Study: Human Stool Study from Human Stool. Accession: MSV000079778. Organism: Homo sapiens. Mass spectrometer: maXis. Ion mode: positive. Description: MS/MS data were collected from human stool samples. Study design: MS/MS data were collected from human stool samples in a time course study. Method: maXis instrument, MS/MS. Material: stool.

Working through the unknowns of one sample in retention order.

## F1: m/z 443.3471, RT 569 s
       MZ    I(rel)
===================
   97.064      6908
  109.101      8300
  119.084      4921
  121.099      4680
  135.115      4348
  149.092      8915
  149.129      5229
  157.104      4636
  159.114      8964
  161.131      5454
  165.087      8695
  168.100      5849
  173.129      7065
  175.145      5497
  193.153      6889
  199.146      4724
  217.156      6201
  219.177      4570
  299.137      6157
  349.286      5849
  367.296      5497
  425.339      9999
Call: Tentative composition C29H47O3+. Much of the strong signal is not assigned to this ion.

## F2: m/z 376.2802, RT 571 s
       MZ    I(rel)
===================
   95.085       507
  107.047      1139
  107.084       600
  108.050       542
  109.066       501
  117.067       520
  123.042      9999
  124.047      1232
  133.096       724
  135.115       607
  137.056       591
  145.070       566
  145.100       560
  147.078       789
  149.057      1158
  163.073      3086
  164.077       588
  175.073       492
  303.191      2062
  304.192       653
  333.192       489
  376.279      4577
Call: Tentative composition C23H38NO3+. A better scan would help confirm this. Estimated probability 0.80.
Assigned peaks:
  m/z 376.279 C23H38NO3+ precursor
  m/z 303.191 C19H27O3+ (loss of C4H11N)
  m/z 175.073 C11H11O2+
  m/z 145.100 C11H13+
  m/z 135.115 C10H15+
  m/z 123.042 C7H7O2+
  m/z 107.084 C8H11+
  m/z 107.047 C7H7O+
  m/z 95.085 C7H11+

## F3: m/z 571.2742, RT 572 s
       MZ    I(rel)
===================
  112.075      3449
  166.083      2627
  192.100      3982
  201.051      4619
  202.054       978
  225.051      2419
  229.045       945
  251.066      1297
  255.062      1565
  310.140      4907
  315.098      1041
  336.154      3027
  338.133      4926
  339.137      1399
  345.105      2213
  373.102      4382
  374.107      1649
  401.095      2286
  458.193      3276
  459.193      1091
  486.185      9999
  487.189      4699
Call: [M+H]+ of C34H38N2O6; a weak lead is O=C(C1C=CC(c2ccc3c(c2)OCO3)C(C=Cc2ccc3c(c2)OCO3)C1C(=O)N1CCCCC1)N1CCCCC1 or something close to it. Class: Benzodioxoles. Estimated probability 0.51.
Assigned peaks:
  m/z 486.185 C29H28NO6+ (loss of C5H11N)
  m/z 459.193 C32H27O3+
  m/z 458.193 C28H28NO5+
  m/z 373.102 C23H17O5+
  m/z 345.105 C17H17N2O6+
  m/z 336.154 C18H24O6+•
  m/z 315.098 C21H15O3+
  m/z 310.140 C19H20NO3+
  m/z 255.062 C15H11O4+
  m/z 251.066 C11H11N2O5+
  m/z 229.045 C8H9N2O6+
  m/z 192.100 C11H14NO2+
  m/z 112.075 C6H10NO+
Chance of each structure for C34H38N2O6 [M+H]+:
  29% O=C(C1C=CC(c2ccc3c(c2)OCO3)C(C=Cc2ccc3c(c2)OCO3)C1C(=O)N1CCCCC1)N1CCCCC1
  13% O=C(C1C=CC(c2ccc3c(c2)OCO3)C(C(=O)N2CCCCC2)C1C=Cc1ccc2c(c1)OCO2)N1CCCCC1
  5% Pipercyclobutanamide A(rel), O=C(C=CC1C(C=Cc2ccc3c(c2)OCO3)C(C(=O)N2CCCCC2)C1c1ccc2c(c1)OCO2)N1CCCCC1
  5% O=C(C=CC1C(c2ccc3c(c2)OCO3)C=CC(C(=O)N2CCCCC2)C1c1ccc2c(c1)OCO2)N1CCCCC1
  3% O=C(C1C(C=Cc2ccc3c(c2)OCO3)C(C=Cc2ccc3c(c2)OCO3)C1C(=O)N1CCCCC1)N1CCCCC1
  45% other

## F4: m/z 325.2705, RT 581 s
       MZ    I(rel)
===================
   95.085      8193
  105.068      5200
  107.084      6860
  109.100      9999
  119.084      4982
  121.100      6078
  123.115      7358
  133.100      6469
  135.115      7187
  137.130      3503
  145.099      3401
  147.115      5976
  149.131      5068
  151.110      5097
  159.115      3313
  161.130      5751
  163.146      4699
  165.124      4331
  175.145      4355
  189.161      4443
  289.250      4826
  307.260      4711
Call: Tentative composition C20H37O3+. A better scan would help confirm this. Estimated probability 0.71.
Assigned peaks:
  m/z 307.260 C20H35O2+ (loss of H2O)
  m/z 289.250 C20H33O+ (loss of 2 H2O)
  m/z 163.146 C12H19+
  m/z 161.130 C12H17+
  m/z 159.115 C12H15+
  m/z 151.110 C10H15O+
  m/z 149.131 C11H17+
  m/z 147.115 C11H15+
  m/z 145.099 C11H13+
  m/z 135.115 C10H15+
  m/z 133.100 C10H13+
  m/z 123.115 C9H15+
  m/z 121.100 C9H13+
  m/z 119.084 C9H11+
  m/z 109.100 C8H13+
  m/z 107.084 C8H11+
  m/z 105.068 C8H9+
  m/z 95.085 C7H11+

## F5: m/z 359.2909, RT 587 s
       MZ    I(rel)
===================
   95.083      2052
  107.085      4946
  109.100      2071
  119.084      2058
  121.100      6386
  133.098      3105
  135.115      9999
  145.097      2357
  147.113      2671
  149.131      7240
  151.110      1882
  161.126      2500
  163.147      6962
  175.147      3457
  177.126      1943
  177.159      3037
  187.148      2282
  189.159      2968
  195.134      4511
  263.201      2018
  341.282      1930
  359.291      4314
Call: [M+H-H2O]+ of C24H40O3; a weak lead is Lithocholic acid, CC(CCC(=O)O)C1CCC2C3CCC4CC(O)CCC4(C)C3CCC12C or something close to it. Class: Steroids and steroid derivatives. Estimated probability 0.54.
Assigned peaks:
  m/z 359.291 C24H39O2+ precursor
  m/z 341.282 C24H37O+ (loss of H2O)
  m/z 187.148 C14H19+
  m/z 177.126 C12H17O+
  m/z 175.147 C13H19+
  m/z 163.147 C12H19+
  m/z 151.110 C10H15O+
  m/z 149.131 C11H17+
  m/z 135.115 C10H15+
  m/z 121.100 C9H13+
  m/z 119.084 C9H11+
  m/z 109.100 C8H13+
  m/z 107.085 C8H11+
Chance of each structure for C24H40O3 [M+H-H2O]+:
  47% Lithocholic acid, CC(CCC(=O)O)C1CCC2C3CCC4CC(O)CCC4(C)C3CCC12C
  4% CC(CCC(=O)O)C1CCC2C3CCC4CCCC(O)C4(C)C3CCC12C
  3% CC(CCC1CCC2C3CCC4CC(O)CCC4(C)C3CCC12C)C(=O)O
  46% other

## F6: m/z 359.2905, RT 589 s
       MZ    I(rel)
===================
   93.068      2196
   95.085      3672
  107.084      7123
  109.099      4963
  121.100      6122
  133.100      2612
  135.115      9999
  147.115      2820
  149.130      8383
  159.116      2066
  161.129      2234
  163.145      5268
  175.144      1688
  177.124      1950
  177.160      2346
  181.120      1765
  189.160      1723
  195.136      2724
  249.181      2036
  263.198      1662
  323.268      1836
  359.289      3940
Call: The ion is C24H39O2+. A better scan would help confirm this.

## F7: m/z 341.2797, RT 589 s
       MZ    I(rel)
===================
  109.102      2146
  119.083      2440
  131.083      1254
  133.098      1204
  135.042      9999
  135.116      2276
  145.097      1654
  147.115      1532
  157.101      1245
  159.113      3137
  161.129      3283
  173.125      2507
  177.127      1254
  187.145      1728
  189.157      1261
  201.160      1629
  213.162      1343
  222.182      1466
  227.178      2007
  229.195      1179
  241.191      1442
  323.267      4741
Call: Tentative composition C24H37O+. A better scan would help confirm this. Much of the strong signal is not assigned to this ion.

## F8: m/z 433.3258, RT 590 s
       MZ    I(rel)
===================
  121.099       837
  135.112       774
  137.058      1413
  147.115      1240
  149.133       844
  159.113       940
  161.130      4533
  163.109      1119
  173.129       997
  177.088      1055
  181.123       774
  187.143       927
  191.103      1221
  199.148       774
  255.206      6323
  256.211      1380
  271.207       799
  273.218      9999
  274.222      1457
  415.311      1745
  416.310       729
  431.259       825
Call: The ion is C27H45O4+. A better scan would help confirm this. Much of the strong signal is not assigned to this ion.
